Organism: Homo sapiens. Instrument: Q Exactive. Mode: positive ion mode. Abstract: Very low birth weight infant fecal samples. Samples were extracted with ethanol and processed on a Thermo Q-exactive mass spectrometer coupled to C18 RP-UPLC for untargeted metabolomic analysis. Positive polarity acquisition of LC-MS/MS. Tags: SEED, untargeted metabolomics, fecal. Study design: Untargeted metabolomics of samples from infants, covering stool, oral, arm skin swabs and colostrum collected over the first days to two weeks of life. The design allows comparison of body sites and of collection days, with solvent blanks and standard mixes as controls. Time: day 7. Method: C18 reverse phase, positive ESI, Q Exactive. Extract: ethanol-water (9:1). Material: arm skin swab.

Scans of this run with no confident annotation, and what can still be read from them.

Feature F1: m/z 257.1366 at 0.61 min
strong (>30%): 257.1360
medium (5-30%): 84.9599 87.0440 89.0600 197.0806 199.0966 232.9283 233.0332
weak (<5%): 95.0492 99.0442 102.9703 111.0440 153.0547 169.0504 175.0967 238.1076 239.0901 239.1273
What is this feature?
Low-mass fragments fit 99.0442 C5H7O2+, 89.0600 C4H9O2+, 87.0440 C4H7O2+. Often a marker: 89.0600 (polyethylene glycol unit); isomers are possible. Formula: undetermined. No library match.

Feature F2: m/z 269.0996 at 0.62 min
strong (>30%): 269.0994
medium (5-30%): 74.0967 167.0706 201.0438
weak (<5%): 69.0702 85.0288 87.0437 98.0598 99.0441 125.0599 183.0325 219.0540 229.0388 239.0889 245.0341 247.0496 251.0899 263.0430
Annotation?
Ion formula probably C11H18NaO6+. This scan alone may not settle the call.

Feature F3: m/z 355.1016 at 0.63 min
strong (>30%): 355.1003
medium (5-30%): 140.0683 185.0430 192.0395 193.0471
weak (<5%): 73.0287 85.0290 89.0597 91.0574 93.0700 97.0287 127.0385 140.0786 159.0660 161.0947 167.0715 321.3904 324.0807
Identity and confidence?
Likely formula C14H20O9 ([M+Na]+, ion C14H20NaO9+).
Ranked candidates for C14H20O9 [M+Na]+: 29% Leonuriside A, COc1cc(O)cc(OC)c1OC1OC(CO)C(O)C(O)C1O; 17% Koaburaside, COc1cc(OC2OC(CO)C(O)C(O)C2O)cc(OC)c1O; 54% something else
Annotated peaks: 355.1003 C14H20NaO9+ precursor; 324.0807 C13H17NaO8+•; 193.0471 C8H10NaO4+; 192.0395 C8H9NaO4+•; 185.0430 C6H10NaO5+; 161.0947 C9H14NaO+; 159.0660 C7H11O4+; 127.0385 C6H7O3+; 97.0287 C5H5O2+; 93.0700 C7H9+; 89.0597 C4H9O2+; 85.0290 C4H5O2+; 73.0287 C3H5O2+

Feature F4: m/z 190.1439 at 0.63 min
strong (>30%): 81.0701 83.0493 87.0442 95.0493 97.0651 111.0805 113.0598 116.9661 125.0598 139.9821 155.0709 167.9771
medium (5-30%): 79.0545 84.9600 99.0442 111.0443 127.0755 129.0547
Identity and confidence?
Likely formula C9H16O3 ([M+NH4]+, ion C9H20NO3+).
Annotated peaks: 127.0755 C7H11O2+ (C2H9NO lost); 113.0598 C6H9O2+ (C3H11NO lost); 111.0805 C7H11O+ (C2H9NO2 lost); 99.0442 C5H7O2+ (C4H13NO lost); 97.0651 C6H9O+ (C3H11NO2 lost); 95.0493 C6H7O+ (C3H13NO2 lost); 87.0442 C4H7O2+; 83.0493 C5H7O+; 81.0701 C6H9+; 79.0545 C6H7+

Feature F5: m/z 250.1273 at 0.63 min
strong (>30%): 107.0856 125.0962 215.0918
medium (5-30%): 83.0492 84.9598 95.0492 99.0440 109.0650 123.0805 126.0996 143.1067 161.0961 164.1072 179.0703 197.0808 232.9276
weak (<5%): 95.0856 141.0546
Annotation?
Ion formula probably C10H20NO6+. This scan alone may not settle the call.
Annotated peaks: 215.0918 C10H15O5+ (H2O + NH3 lost); 197.0808 C10H13O4+ (2 H2O + NH3 lost); 179.0703 C10H11O3+ (H9NO3 lost); 143.1067 C8H15O2+; 109.0650 C7H9O+; 107.0856 C8H11+; 99.0440 C5H7O2+; 95.0492 C6H7O+; 83.0492 C5H7O+

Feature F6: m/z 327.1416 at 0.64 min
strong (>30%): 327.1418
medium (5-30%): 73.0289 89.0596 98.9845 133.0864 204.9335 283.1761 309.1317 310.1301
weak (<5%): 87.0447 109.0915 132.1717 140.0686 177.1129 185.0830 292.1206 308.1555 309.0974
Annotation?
Ion formula probably C14H24NaO7+. This spectrum alone may not be enough to confirm it.
Annotated peaks: 327.1418 C14H24NaO7+ precursor; 309.1317 C14H22NaO6+ (H2O lost); 177.1129 C8H17O4+; 133.0864 C6H13O3+; 89.0596 C4H9O2+; 87.0447 C4H7O2+; 73.0289 C3H5O2+

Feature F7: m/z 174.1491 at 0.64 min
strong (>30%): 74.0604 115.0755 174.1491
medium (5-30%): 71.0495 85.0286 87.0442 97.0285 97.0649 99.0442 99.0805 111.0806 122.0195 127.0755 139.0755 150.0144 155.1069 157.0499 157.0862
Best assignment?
Tentatively CC1(C)CC(O)CC(C)(C)N1O (C9H19NO2, [M+H]+).
Ranked candidates for C9H19NO2 [M+H]+: 55% CC1(C)CC(O)CC(C)(C)N1O; 3% 3,3,7,7-tetramethyloxazepan-5-ol, CC1(C)CC(O)CC(C)(C)ON1; 42% something else
Annotated peaks: 174.1491 C9H20NO2+ precursor; 115.0755 C6H11O2+ (C3H9N lost); 111.0806 C7H11O+ (C2H9NO lost); 99.0805 C6H11O+ (C3H9NO lost); 97.0649 C6H9O+ (C3H11NO lost); 87.0442 C4H7O2+ (C5H13N lost); 85.0286 C4H5O2+ (C5H15N lost); 74.0604 C3H8NO+; 71.0495 C4H7O+

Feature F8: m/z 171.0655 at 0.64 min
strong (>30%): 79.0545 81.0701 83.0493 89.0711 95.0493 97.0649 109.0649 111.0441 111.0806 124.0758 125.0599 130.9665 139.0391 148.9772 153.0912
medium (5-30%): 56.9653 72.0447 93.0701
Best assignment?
Likely formula C8H10O4 ([M+H]+, ion C8H11O4+).
Annotated peaks: 139.0391 C7H7O3+ (CH4O lost); 125.0599 C7H9O2+ (CH2O2 lost); 111.0441 C6H7O2+ (C2H4O2 lost); 109.0649 C7H9O+ (CH2O3 lost); 97.0649 C6H9O+ (C2H2O3 lost); 95.0493 C6H7O+ (C2H4O3 lost); 93.0701 C7H9+ (CH2O4 lost); 83.0493 C5H7O+ (C3H4O3 lost); 81.0701 C6H9+ (C2H2O4 lost); 79.0545 C6H7+ (C2H4O4 lost)

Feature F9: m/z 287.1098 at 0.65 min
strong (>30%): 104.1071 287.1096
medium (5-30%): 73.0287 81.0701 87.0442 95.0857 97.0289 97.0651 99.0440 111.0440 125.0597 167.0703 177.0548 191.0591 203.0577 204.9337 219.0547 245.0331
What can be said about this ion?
Ion formula probably C11H20NaO7+. This ion alone may not settle the call.

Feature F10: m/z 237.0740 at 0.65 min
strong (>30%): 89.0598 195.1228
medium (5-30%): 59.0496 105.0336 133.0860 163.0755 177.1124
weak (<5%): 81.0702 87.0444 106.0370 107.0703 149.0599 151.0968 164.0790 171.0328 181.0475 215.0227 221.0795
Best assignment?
Ion formula probably C10H14NaO5+. This scan alone may not settle the call.
Annotated peaks: 163.0755 C10H11O2+ (H3NaO3 lost); 133.0860 C6H13O3+; 107.0703 C4H11O3+; 105.0336 C7H5O+; 89.0598 C4H9O2+; 59.0496 C3H7O+

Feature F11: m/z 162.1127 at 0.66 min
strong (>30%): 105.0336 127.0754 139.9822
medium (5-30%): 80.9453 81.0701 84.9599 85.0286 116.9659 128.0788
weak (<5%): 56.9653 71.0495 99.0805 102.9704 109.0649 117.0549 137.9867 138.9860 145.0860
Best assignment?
Likely formula C7H12O3 ([M+NH4]+, ion C7H16NO3+). Much of the strong signal is not assigned to this ion.

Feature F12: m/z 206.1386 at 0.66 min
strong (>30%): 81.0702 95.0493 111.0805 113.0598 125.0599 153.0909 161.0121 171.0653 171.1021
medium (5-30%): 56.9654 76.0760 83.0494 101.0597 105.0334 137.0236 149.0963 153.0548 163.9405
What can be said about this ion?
Ion formula probably C9H20NO4+.
Annotated peaks: 171.1021 C9H15O3+ (H2O + NH3 lost); 153.0909 C9H13O2+ (2 H2O + NH3 lost); 125.0599 C7H9O2+ (C2H11NO2 lost); 113.0598 C6H9O2+ (C3H11NO2 lost); 111.0805 C7H11O+ (C2H9NO3 lost); 105.0334 C7H5O+; 101.0597 C5H9O2+; 95.0493 C6H7O+; 83.0494 C5H7O+; 81.0702 C6H9+

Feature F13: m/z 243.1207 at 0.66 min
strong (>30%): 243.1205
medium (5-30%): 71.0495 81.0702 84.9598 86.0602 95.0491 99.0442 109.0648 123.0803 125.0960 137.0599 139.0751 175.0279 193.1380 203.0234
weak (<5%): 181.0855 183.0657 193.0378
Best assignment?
Ion formula probably C10H20NaO5+. This ion alone may not settle the call.
Annotated peaks: 243.1205 C10H20NaO5+ precursor; 139.0751 C8H11O2+; 137.0599 C8H9O2+; 109.0648 C7H9O+; 99.0442 C5H7O2+; 95.0491 C6H7O+; 81.0702 C6H9+; 71.0495 C4H7O+

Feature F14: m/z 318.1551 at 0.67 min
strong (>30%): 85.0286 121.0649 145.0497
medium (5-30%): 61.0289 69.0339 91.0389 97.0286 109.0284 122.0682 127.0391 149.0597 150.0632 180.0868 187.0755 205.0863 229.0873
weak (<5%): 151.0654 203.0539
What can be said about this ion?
Tentatively Salidroside, OCC1OC(OCCc2ccc(O)cc2)C(O)C(O)C1O or a related isomer (C14H20O7, [M+NH4]+).
Ranked candidates for C14H20O7 [M+NH4]+: 68% Salidroside, OCC1OC(OCCc2ccc(O)cc2)C(O)C(O)C1O; 9% OCCc1ccc(OC2OC(CO)C(O)C(O)C2O)cc1; 23% something else
Annotated peaks: 229.0873 C14H13O3+ (H11NO4 lost); 205.0863 C12H13O3+; 187.0755 C12H11O2+; 180.0868 C6H14NO5+; 149.0597 C9H9O2+; 145.0497 C6H9O4+; 127.0391 C6H7O3+; 121.0649 C8H9O+; 109.0284 C6H5O2+; 97.0286 C5H5O2+; 91.0389 C3H7O3+; 85.0286 C4H5O2+; 69.0339 C4H5O+; 61.0289 C2H5O2+

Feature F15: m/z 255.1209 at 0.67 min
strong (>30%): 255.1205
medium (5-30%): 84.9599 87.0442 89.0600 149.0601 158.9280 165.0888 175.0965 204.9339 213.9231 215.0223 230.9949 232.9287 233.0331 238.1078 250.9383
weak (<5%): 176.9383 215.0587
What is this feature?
Ion formula probably C11H20NaO5+. This scan alone may not settle the call.

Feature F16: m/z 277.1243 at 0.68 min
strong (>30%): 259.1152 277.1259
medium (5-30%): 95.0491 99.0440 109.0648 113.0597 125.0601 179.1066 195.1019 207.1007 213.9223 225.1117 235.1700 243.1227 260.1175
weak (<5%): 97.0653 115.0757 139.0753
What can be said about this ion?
Ion formula probably C10H22NaO7+. This scan alone may not settle the call.
Annotated peaks: 277.1259 C10H22NaO7+ precursor; 259.1152 C10H20NaO6+ (H2O lost); 139.0753 C8H11O2+; 125.0601 C7H9O2+; 115.0757 C6H11O2+; 113.0597 C6H9O2+; 109.0648 C7H9O+; 99.0440 C5H7O2+; 97.0653 C6H9O+; 95.0491 C6H7O+

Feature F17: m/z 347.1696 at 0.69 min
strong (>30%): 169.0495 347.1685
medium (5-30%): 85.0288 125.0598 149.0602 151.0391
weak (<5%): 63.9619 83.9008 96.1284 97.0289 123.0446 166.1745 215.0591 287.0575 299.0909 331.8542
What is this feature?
Tentative formulas, best first: C16H27O8+, score 0.73. Top candidate: [M+H]+ of C16H26O8. Under C16H27O8+: assigned ions: 169.0495 C8H9O4+, 151.0391 C8H7O3+, 149.0602 C9H9O2+, 125.0598 C7H9O2+, 123.0446 C7H7O2+, 97.0289 C5H5O2+, 85.0288 C4H5O2+. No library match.

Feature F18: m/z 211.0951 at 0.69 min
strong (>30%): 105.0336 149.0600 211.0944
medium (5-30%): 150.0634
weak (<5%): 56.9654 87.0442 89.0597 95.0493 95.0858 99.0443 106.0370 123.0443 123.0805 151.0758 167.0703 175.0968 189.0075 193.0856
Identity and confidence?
Tentatively 2-(2-Hydroxyethoxy)ethyl benzoate, O=C(OCCOCCO)c1ccccc1 or a related isomer (C11H14O4, [M+H]+). Likely class: Benzene and substituted derivatives.
Ranked candidates for C11H14O4 [M+H]+: 43% 2-(2-Hydroxyethoxy)ethyl benzoate, O=C(OCCOCCO)c1ccccc1; 57% something else
Annotated peaks: 211.0944 C11H15O4+ precursor; 149.0600 C9H9O2+ (C2H6O2 lost); 105.0336 C7H5O+

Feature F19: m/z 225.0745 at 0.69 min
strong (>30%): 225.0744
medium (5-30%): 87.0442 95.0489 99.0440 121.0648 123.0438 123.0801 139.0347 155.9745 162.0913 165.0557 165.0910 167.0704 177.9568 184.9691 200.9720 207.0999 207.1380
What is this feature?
Likely formula C9H14O5 ([M+Na]+, ion C9H14NaO5+). This scan alone may not settle the call.
Annotated peaks: 225.0744 C9H14NaO5+ precursor; 167.0704 C9H11O3+ (H3NaO2 lost); 165.0557 C9H9O3+ (H5NaO2 lost); 123.0438 C7H7O2+; 121.0648 C8H9O+; 99.0440 C5H7O2+; 95.0489 C6H7O+; 87.0442 C4H7O2+

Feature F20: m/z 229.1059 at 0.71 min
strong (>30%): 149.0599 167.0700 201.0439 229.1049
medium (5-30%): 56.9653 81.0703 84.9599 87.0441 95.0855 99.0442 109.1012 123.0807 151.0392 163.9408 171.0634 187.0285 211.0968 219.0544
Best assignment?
Ion formula probably C9H18NaO5+. This scan alone may not settle the call.

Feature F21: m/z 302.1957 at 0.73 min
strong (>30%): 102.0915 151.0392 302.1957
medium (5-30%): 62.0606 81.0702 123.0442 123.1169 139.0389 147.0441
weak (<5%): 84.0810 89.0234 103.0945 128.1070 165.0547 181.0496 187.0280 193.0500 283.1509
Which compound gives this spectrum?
Likely CC1(C)CC(OC(=O)CCC(=O)O)CC(C)(C)N1CCO (C15H27NO5, [M+H]+).
Ranked candidates for C15H27NO5 [M+H]+: 71% CC1(C)CC(OC(=O)CCC(=O)O)CC(C)(C)N1CCO; 29% something else
Annotated peaks: 302.1957 C15H28NO5+ precursor; 165.0547 C9H9O3+; 151.0392 C8H7O3+; 147.0441 C9H7O2+; 139.0389 C7H7O3+; 123.1169 C9H15+; 123.0442 C7H7O2+; 102.0915 C5H12NO+; 81.0702 C6H9+; 62.0606 C2H8NO+

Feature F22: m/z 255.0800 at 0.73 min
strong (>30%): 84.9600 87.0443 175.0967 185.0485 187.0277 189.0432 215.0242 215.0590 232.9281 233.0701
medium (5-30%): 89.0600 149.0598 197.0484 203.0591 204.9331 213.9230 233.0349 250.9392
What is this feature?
Low-mass fragments fit 89.0600 C4H9O2+, 87.0443 C4H7O2+. Often a marker: 89.0600 (polyethylene glycol unit); isomers are possible. Formula: undetermined. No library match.

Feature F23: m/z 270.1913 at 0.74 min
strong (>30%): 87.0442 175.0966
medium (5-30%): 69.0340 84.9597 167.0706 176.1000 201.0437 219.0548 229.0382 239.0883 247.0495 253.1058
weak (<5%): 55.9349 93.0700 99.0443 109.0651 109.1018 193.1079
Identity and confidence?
Ion formula probably C11H28NO6+.
Annotated peaks: 193.1079 C8H17O5+ (C3H11NO lost); 175.0966 C8H15O4+ (C3H13NO2 lost); 87.0442 C4H7O2+; 69.0340 C4H5O+

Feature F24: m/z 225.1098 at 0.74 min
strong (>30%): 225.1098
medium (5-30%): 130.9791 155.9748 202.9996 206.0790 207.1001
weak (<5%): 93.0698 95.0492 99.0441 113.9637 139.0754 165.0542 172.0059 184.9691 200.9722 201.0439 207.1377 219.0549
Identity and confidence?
Likely formula C10H18O4 ([M+Na]+, ion C10H18NaO4+).

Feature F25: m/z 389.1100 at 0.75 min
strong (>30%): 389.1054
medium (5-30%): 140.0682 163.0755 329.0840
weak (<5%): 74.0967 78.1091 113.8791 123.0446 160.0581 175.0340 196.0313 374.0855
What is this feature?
Low-mass fragments fit 123.0446 C7H7O2+, 74.0967 C4H12N+. Formula: undetermined. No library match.
